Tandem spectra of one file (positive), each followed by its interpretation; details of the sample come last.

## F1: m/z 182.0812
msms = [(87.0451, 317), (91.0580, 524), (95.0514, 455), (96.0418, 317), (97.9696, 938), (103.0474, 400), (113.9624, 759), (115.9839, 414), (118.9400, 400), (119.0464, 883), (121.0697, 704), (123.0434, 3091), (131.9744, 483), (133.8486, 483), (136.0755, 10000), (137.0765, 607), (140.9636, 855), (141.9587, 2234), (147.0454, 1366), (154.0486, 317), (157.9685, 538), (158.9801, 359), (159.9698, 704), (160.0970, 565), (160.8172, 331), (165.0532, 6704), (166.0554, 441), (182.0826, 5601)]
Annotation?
Precursor loses NH3 to 165.0532, CH2O2 to 136.0755. No confident formula. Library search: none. Observed at 31 s.

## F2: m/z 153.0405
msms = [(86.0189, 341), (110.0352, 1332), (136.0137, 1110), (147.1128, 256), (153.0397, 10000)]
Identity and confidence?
Tentatively Oxypurinol, O=c1nc2[nH][nH]cc-2c(=O)[nH]1 or a related isomer (C5H4N4O2, [M+H]+). Estimated probability 0.52. Observed at 31 s.
Annotated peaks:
  153.0397 C5H5N4O2+ (precursor)
  110.0352 C4H4N3O+ (HNCO lost)
Ranked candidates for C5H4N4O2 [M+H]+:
  Oxypurinol, O=c1nc2[nH][nH]cc-2c(=O)[nH]1 0.48
  not listed 0.52

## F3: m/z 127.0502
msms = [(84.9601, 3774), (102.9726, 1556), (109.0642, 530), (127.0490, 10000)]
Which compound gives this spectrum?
Best ion formula, uncertain: C5H7N2O2+. A better scan would help confirm this. Observed at 32 s.

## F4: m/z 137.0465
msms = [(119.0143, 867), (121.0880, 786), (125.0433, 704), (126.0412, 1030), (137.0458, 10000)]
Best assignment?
Best ion formula, uncertain: C5H5N4O+. A better scan would help confirm this. Observed at 38 s.

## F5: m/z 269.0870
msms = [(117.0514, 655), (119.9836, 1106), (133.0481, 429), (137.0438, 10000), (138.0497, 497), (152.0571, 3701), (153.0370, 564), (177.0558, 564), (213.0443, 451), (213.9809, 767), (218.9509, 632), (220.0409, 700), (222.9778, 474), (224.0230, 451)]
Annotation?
Likely formula C10H12N4O5 ([M+H]+, ion C10H13N4O5+). Estimated probability 0.76. Observed at 43 s.
Annotated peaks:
  152.0571 C7H8N2O2+•
  137.0438 C4H9O5+
Ranked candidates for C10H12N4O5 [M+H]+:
  Allopurinol riboside, OCC1OC(n2ncc3c(O)ncnc32)C(O)C1O 0.39
  Inosine, O=c1nc[nH]c2c1ncn2C1OC(CO)C(O)C1O 0.07
  not listed 0.54

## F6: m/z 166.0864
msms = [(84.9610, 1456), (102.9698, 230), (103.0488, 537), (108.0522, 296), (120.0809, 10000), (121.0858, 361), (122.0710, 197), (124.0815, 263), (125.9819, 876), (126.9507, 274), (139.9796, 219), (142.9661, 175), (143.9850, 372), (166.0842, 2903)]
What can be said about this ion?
C9H11NO2, seen as [M+H]+; assigned to Phenylalanine, NC(Cc1ccccc1)C(=O)O. A better scan would help confirm this. Estimated probability 0.91. Observed at 52 s.
Annotated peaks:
  166.0842 C9H12NO2+ (precursor)
  120.0809 C8H10N+ phenylalanine immonium
Ranked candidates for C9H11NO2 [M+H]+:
  Phenylalanine, NC(Cc1ccccc1)C(=O)O 0.91
  not listed 0.09

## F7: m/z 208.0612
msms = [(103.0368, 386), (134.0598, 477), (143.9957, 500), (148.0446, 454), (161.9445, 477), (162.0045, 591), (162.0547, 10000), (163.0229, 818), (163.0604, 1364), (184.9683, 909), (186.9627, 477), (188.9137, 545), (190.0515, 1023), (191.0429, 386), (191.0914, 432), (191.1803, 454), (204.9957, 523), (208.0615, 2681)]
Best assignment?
Likely formula C10H9NO4 ([M+H]+, ion C10H10NO4+). A better scan would help confirm this. Estimated probability 0.80. Observed at 98 s.
Annotated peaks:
  208.0615 C10H10NO4+ (precursor)
  162.0547 C9H8NO2+ (CH2O2 lost)
  134.0598 C8H8NO+ (C2H2O3 lost)
Ranked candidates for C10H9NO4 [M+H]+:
  2-(6-hydroxy-2-oxo-1,3-dihydroindol-3-yl)acetic acid, O=C(O)CC1C(=O)Nc2cc(O)ccc21 0.10
  2-(7-hydroxy-2-oxo-1,3-dihydroindol-3-yl)acetic acid, O=C(O)CC1C(=O)Nc2c(O)cccc21 0.05
  2-(5-hydroxy-2-oxo-1,3-dihydroindol-3-yl)acetic acid, O=C(O)CC1C(=O)Nc2ccc(O)cc21 (in silico) 0.04
  not listed 0.81

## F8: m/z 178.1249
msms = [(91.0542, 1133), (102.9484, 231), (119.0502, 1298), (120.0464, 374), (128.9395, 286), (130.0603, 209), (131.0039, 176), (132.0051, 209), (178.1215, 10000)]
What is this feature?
Best ion formula, uncertain: C11H16NO+. Observed at 116 s.

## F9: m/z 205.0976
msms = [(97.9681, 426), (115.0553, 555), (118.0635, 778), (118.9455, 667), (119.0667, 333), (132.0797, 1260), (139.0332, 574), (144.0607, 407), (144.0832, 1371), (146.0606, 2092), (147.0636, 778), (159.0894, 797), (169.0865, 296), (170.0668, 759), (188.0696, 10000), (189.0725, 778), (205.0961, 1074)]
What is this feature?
[M+H]+ of C11H12N2O2, probably Tryptophan, NC(Cc1c[nH]c2ccccc12)C(=O)O. A better scan would help confirm this. Estimated probability 0.84. Observed at 121 s.
Annotated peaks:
  205.0961 C11H13N2O2+ (precursor)
  188.0696 C11H10NO2+ (NH3 lost)
  146.0606 C9H8NO+ (C2H5NO lost)
  132.0797 C9H10N+ from *Cc1c[nH]c2ccccc12
Ranked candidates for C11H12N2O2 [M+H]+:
  Tryptophan, NC(Cc1c[nH]c2ccccc12)C(=O)O 0.84
  not listed 0.16

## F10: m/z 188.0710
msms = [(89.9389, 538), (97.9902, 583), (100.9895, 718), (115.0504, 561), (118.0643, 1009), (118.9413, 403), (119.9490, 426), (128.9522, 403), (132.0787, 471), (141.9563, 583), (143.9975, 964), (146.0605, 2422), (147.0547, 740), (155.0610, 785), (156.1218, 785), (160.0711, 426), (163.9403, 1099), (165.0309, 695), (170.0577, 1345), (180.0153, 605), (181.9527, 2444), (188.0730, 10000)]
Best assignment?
Precursor loses C2H2O to 146.0605. Fragments with one fitting formula: 118.0643 C8H8N+. No confident formula. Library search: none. Observed at 121 s.

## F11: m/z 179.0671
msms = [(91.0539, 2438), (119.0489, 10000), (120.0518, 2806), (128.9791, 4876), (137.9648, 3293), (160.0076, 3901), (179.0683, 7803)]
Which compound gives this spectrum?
Best ion formula, uncertain: C8H12NaO3+. A better scan would help confirm this. Observed at 122 s.

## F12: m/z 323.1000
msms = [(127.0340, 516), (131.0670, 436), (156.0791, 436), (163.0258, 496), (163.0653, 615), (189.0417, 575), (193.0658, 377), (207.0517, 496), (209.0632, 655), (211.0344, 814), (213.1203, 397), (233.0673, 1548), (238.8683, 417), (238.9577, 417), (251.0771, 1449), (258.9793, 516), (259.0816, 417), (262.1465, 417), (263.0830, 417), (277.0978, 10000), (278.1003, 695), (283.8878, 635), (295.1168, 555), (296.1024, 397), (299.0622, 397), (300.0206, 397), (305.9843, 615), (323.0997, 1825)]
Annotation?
Reads as metal adduct ion. Estimated probability 0.51. Observed at 129 s.

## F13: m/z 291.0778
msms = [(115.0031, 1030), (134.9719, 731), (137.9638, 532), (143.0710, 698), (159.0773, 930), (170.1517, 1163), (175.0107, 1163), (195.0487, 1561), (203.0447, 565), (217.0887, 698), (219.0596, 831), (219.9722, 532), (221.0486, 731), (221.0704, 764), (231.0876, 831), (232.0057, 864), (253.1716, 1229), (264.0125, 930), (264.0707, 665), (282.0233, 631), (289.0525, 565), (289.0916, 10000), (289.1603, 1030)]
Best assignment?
No confident formula. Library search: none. Observed at 131 s.

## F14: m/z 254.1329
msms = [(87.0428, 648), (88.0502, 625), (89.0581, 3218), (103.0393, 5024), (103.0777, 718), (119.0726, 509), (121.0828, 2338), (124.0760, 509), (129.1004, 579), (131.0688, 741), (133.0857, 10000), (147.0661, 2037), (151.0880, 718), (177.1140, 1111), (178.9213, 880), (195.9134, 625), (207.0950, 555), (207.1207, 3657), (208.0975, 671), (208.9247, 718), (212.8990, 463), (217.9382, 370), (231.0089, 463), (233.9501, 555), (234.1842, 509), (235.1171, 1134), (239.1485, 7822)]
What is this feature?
Reads as magnesium adduct ion (MgC8H21N3O3Na+). Estimated probability 0.52. Observed at 131 s.

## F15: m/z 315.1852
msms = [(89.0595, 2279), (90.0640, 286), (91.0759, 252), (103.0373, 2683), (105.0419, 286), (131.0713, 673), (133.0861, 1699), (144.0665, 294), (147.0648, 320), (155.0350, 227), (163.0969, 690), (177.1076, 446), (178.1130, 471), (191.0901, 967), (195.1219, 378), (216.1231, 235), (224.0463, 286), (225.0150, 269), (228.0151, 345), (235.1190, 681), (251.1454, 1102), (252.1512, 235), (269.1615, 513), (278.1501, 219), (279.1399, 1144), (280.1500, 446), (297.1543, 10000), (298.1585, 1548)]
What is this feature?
Reads as magnesium adduct ion (MgC15H31O3S+). Estimated probability 0.50. Observed at 142 s.

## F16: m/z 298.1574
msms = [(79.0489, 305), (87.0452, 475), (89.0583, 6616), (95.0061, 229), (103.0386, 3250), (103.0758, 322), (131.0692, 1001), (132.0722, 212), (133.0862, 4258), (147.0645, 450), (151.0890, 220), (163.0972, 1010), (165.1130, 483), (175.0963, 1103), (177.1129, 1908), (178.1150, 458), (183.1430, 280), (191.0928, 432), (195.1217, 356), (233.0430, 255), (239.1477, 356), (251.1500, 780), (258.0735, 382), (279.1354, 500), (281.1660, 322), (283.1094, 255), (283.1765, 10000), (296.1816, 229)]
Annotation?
No confident formula. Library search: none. Observed at 143 s.

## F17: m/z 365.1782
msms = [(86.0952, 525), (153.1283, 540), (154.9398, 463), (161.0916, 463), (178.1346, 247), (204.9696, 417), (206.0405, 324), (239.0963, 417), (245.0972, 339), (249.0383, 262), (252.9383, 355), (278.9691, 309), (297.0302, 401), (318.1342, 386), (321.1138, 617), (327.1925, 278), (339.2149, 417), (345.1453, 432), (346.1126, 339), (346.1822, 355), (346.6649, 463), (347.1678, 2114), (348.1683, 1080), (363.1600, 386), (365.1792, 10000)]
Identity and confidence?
Precursor loses H2O to 347.1678. Fragments with one fitting formula: 161.0916 C6H13N2O3+. No confident formula. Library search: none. Observed at 144 s.

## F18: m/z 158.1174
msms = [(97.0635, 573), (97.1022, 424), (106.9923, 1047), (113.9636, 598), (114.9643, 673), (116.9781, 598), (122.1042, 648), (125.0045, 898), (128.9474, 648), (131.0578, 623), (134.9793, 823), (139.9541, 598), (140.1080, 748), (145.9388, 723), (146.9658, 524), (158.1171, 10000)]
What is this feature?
Best ion formula, uncertain: C8H16NO2+. Observed at 148 s.

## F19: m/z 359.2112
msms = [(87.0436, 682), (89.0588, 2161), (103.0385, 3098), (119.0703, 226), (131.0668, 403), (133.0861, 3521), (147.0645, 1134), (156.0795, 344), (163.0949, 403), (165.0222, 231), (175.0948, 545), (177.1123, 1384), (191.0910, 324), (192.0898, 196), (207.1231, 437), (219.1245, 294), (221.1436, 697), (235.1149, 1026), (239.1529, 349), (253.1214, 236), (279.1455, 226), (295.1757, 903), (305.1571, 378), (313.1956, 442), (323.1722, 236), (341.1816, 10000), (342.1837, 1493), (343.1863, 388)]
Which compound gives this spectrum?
Reads as magnesium adduct ion (MgC17H35O4S+). Estimated probability 0.81. Observed at 151 s.

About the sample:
Organism: Homo sapiens
MS platform: maXis impact HD
Run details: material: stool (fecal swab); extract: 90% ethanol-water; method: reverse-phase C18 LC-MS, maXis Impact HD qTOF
Title: American Gut Phase 1 - Metabolomics
